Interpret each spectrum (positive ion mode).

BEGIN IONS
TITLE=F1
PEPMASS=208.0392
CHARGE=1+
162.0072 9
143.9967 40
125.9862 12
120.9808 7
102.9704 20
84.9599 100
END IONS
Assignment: Probably not a sample metabolite as such: calcium adduct ion, CaC7H10N3O2+. Estimated probability 0.80. RT 28.3 min.

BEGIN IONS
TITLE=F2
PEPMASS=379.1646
349.1535 100 C21H21N2O3+ (loss of CH2O)
321.1587 12 C20H21N2O2+ (loss of C2H2O2)
END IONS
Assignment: C22H23N2O4+; most likely C22H22N2O4 as [M+H]+. No structure assigned. Estimated probability 0.86. RT 28.5 min.

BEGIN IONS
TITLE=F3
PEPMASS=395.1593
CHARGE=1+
395.1592 100 C22H23N2O5+ (precursor)
367.1654 17 C21H23N2O4+ (loss of CO)
365.1491 45 C21H21N2O4+ (loss of CH2O)
364.1386 30
363.1335 78 C21H19N2O4+ (loss of CH4O)
347.1024 19 C20H15N2O4+ (loss of C2H8O)
335.1386 38 C20H19N2O3+ (loss of C2H4O2)
319.1079 19 C19H15N2O3+ (loss of C3H8O2)
307.1438 38 C19H19N2O2+ (loss of C3H4O3)
306.1000 27 C18H14N2O3+•
END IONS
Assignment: C22H23N2O5+; most likely C22H22N2O5 as [M+H]+. No structure assigned. Estimated probability 0.86. RT 28.4 min.

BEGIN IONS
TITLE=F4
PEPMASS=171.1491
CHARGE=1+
171.1491 100 C9H19N2O+ (precursor)
89.0712 73 C3H9N2O+ (loss of C6H10)
88.9528 3
83.0858 13 C6H11+ (loss of C3H8N2O)
72.0447 51 C3H6NO+ (loss of C6H13N)
55.0547 4 C4H7+
END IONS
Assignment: C9H19N2O+; most likely C9H18N2O as [M+H]+. No structure assigned. Estimated probability 0.89. RT 28.3 min.
Ranked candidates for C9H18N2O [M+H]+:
- 3-Cyclohexyl-1,1-dimethylurea, CN(C)C(=O)NC1CCCCC1, p=0.14
- none of these, p=0.86

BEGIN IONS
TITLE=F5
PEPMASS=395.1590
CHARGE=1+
395.1585 100 C22H23N2O5+ (precursor)
367.1646 17 C21H23N2O4+ (loss of CO)
365.1494 74 C21H21N2O4+ (loss of CH2O)
364.1377 26
363.1334 77 C21H19N2O4+ (loss of CH4O)
335.1385 35 C20H19N2O3+ (loss of C2H4O2)
319.1068 19 C19H15N2O3+ (loss of C3H8O2)
307.1439 37 C19H19N2O2+ (loss of C3H4O3)
306.1003 19 C18H14N2O3+•
174.0914 22 C11H12NO+
END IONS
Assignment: C22H23N2O5+; most likely C22H22N2O5 as [M+H]+. No structure assigned. Estimated probability 0.86. RT 28.5 min.

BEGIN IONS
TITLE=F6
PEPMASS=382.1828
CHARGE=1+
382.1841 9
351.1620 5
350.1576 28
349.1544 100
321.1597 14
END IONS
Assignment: C22H25N2O4+; most likely C22H24N2O4 as [M+H]+. No structure assigned. The selected precursor is its M+1 isotope peak. Estimated probability 0.86. RT 28.4 min.

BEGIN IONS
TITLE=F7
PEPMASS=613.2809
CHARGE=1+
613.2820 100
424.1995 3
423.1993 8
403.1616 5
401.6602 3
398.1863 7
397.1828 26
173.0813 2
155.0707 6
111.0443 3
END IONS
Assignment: By mass alone: 155.0707 C8H11O3+, 111.0443 C6H7O2+. RT 28.4 min.

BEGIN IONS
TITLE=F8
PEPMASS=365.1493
365.1492 100 C21H21N2O4+ (precursor)
351.1335 6 C20H19N2O4+ (loss of CH2)
350.1241 5
349.1176 8 C20H17N2O4+ (loss of CH4)
307.1432 6 C19H19N2O2+ (loss of C2H2O2)
305.1280 6 C19H17N2O2+ (loss of C2H4O2)
282.0997 7 C16H14N2O3+•
251.1175 12 C16H15N2O+
250.1101 10 C16H14N2O+•
249.1017 6 C16H13N2O+
END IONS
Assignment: Best ion formula, uncertain: C21H21N2O4+. Estimated probability 0.84. RT 28.5 min.

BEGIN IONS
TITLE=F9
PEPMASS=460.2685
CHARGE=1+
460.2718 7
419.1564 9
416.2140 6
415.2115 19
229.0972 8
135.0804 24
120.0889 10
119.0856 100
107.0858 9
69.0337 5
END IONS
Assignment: Neutral losses: C2H7N to 415.2115. By mass alone: 119.0856 C9H11+, 107.0858 C8H11+. RT 28.4 min.

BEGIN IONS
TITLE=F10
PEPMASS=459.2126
427.1865 6 C23H27N2O6+ (loss of CH4O)
415.2114 18
229.0970 20 C13H13N2O2+
200.0706 5 C12H10NO2+
135.0804 25 C9H11O+
120.0889 6
119.0856 100 C9H11+
107.0856 8 C8H11+
END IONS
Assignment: C24H31N2O7+; most likely C24H30N2O7 as [M+H]+. No structure assigned. A better scan would help confirm this. Estimated probability 0.89. RT 28.3 min.

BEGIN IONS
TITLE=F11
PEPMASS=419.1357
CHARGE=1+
419.1354 100 C22H24KN2O4+ (precursor)
397.2092 5
387.1263 7
379.0101 6
214.2718 5
134.1802 5
121.0927 6
120.0891 24
119.0855 45 C9H11+
89.0168 5
END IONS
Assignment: C22H24KN2O4+; most likely C22H24N2O4 as [M+K]+. No structure assigned. Another ion of the same compound would help confirm this. Estimated probability 0.79. RT 28.5 min.

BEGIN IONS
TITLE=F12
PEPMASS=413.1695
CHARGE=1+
413.1690 5 C22H25N2O6+ (precursor)
368.1679 12
367.1648 46 C21H23N2O4+ (loss of CH2O2)
251.1179 6 C16H15N2O+
119.0855 100 C9H11+
END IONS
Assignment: C22H25N2O6+; most likely C22H24N2O6 as [M+H]+. No structure assigned. Estimated probability 0.72. RT 28.5 min.

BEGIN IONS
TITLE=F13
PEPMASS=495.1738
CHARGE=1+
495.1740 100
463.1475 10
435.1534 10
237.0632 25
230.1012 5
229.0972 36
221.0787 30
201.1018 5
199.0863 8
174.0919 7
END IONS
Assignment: Neutral losses: CH4O to 463.1475, C2H4O2 to 435.1534. Formula candidates: C24H28N2NaO8+ (score 0.16, explains 91%). RT 28.3 min.

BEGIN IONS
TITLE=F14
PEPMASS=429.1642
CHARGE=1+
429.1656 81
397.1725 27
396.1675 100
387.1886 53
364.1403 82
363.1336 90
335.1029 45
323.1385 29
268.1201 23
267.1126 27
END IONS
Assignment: Neutral losses: C6H10O5 to 267.1126. RT 28.4 min.

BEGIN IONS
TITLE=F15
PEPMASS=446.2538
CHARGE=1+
416.2149 4
415.2121 15 C24H31O6+ (loss of CH5N)
135.0804 29 C9H11O+
120.0889 10
119.0856 100 C9H11+
107.0858 12 C8H11+
69.0339 7 C4H5O+
END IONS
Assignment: C25H36NO6+; most likely C25H32O6 as [M+NH4]+. No structure assigned. Estimated probability 0.89. RT 28.3 min.
Ranked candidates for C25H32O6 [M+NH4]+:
- Cc1ccc(C2OC(C(O)CO)C3OC(c4ccc(C)c(C)c4)OC(C)C3O2)cc1C, p=0.13
- Cc1ccc(C2OC3COC(c4ccc(C(C)C)cc4)OC3C(C(O)CO)O2)cc1C, p=0.09
- Cc1ccc(C2OCC3OC(c4ccc(C(C)C)cc4)OC(C(O)CO)C3O2)cc1C, p=0.05
- none of these, p=0.73

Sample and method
Organism: Mitragyna speciosa
Instrument: Q Exactive Plus
Material: leaf
Strain: red vein
Method: positive mode, Q Exactive Plus
Title: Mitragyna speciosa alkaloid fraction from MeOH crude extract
